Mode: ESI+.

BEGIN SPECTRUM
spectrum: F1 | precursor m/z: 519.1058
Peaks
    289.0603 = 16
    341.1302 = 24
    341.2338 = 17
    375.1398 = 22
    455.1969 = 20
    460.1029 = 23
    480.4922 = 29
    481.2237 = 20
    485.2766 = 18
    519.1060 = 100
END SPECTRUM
Tentative composition C22H24NaO13+. Another ion of the same compound would help confirm this. Elutes at 3.1 min.

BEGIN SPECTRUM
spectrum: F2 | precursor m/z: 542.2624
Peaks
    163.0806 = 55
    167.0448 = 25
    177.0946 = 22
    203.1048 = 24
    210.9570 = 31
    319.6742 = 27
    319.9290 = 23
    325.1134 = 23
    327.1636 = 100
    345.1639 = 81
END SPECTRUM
Ion formula C26H40NO11+; adduct and structure open. A better scan would help confirm this. Elutes at 3.1 min.

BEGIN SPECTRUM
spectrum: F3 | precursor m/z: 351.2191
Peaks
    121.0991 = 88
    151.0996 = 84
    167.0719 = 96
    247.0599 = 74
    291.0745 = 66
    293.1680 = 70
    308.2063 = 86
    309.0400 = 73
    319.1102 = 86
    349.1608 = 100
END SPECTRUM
Tentative composition C20H31O5+. A better scan would help confirm this. Elutes at 3.5 min.

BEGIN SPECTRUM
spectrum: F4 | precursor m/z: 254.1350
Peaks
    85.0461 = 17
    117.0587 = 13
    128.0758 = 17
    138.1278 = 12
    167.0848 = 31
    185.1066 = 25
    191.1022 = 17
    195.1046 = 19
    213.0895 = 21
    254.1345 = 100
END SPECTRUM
Ion formula C11H21NNaO4+; adduct and structure open. Another ion of the same compound would help confirm this. Elutes at 3.7 min.

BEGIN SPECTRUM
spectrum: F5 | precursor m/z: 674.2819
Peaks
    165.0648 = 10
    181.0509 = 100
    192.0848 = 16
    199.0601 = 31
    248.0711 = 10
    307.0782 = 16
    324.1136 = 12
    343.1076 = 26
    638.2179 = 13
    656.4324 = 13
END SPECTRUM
Tentative composition C34H44NO13+. Elutes at 3.9 min.
Peaks: 324.1136 C23H16O2+• | 248.0711 C16H10NO2+ | 199.0601 C9H11O5+ | 181.0509 C12H7NO+•

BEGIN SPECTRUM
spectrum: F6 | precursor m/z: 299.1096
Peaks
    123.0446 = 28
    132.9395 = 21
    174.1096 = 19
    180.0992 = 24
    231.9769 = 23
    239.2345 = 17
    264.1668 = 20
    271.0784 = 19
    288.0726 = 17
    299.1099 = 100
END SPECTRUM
Ion formula C12H20NaO7+; adduct and structure open. Another ion of the same compound would help confirm this. Elutes at 3.9 min.

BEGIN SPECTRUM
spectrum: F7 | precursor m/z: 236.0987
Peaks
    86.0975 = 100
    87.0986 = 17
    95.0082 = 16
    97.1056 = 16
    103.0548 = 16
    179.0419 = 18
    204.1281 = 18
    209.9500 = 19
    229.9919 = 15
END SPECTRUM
No formula scored well. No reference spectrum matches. Elutes at 4.5 min.

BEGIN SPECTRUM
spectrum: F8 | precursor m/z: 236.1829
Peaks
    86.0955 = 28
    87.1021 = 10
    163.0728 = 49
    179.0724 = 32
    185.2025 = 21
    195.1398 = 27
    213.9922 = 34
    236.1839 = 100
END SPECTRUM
Tentative composition C14H23N2O+. What was isolated is the M+1 isotope of that ion. Elutes at 4.8 min.

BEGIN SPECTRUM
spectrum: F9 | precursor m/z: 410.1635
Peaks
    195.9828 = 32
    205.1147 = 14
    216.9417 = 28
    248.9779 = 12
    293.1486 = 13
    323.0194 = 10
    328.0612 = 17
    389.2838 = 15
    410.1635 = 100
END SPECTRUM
Tentative composition C23H25ClN3O2+. A better scan would help confirm this. Elutes at 4.9 min.

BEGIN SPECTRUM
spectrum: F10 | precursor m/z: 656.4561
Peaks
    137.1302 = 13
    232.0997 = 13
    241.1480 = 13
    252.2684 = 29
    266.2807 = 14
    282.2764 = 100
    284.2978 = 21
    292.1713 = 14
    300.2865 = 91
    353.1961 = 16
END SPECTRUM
No formula scored well. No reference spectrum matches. Elutes at 5.5 min.

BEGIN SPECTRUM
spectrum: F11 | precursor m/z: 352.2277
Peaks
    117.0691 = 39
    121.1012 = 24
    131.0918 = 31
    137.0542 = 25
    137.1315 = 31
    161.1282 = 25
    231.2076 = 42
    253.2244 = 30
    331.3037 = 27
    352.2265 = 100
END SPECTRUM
Low-mass fragments fit 121.1012 C9H13+. No formula scored well. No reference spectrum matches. Elutes at 5.8 min.

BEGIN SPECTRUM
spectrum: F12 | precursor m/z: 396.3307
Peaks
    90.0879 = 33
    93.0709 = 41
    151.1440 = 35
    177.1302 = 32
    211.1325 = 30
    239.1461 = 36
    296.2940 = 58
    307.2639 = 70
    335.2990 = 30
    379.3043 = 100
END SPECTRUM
Ion formula C20H46NO6+; adduct and structure open. A better scan would help confirm this. Elutes at 5.9 min.

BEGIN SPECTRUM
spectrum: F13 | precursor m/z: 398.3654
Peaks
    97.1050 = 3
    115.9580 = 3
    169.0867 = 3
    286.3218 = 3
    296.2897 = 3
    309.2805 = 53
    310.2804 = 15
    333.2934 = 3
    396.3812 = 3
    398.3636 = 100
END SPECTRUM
Tentative composition C24H48NO3+. A better scan would help confirm this. Elutes at 6.2 min.
Peaks: 398.3636 C24H48NO3+ precursor | 309.2805 C20H37O2+ loss of C4H11NO | 169.0867 C9H13O3+

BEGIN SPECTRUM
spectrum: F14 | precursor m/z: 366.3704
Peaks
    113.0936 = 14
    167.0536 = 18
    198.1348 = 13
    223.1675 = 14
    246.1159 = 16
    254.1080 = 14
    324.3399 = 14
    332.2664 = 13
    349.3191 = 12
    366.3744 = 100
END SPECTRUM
Tentative composition C24H48NO+. A better scan would help confirm this. Much of the strong signal is not assigned to this ion. Elutes at 6.3 min.

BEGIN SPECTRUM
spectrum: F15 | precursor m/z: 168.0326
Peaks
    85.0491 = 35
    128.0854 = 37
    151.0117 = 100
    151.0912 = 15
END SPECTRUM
Tentative composition C5H6N5S+. Elutes at 8.0 min.

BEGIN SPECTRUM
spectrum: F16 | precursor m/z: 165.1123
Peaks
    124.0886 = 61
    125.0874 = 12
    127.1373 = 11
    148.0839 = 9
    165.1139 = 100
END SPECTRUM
Tentative composition C8H13N4+. A better scan would help confirm this. Elutes at 8.1 min.

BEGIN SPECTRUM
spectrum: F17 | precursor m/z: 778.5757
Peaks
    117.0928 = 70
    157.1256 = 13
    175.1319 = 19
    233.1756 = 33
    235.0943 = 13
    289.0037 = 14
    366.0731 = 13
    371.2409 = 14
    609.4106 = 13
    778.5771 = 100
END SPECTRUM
No formula scored well. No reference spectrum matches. Elutes at 8.3 min.

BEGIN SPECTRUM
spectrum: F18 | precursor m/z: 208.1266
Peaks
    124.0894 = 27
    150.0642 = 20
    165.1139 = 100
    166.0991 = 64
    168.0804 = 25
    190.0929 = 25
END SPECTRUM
Tentative composition C10H15N4O+. What was isolated is the M+1 isotope of that ion. Elutes at 8.6 min.

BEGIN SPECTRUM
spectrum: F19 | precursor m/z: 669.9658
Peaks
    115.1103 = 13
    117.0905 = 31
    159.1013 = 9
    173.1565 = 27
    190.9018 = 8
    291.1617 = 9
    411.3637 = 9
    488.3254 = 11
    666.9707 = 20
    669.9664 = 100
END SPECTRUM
No formula scored well. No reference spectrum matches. Elutes at 8.7 min.

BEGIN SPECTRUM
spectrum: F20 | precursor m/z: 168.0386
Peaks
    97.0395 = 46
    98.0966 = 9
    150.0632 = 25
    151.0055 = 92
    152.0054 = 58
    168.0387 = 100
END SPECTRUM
Low-mass fragments fit 97.0395 C4H5N2O+. No formula scored well. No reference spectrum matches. Elutes at 9.1 min.

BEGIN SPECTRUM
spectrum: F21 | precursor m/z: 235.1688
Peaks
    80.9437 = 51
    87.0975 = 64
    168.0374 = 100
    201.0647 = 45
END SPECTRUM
Tentative composition C15H23O2+. Elutes at 9.3 min.

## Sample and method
Source: Homo sapiens
Instrument: maXis
Preparation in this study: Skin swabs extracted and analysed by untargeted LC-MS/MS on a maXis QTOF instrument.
Clinical group: healthy
Material: skin swab
Project: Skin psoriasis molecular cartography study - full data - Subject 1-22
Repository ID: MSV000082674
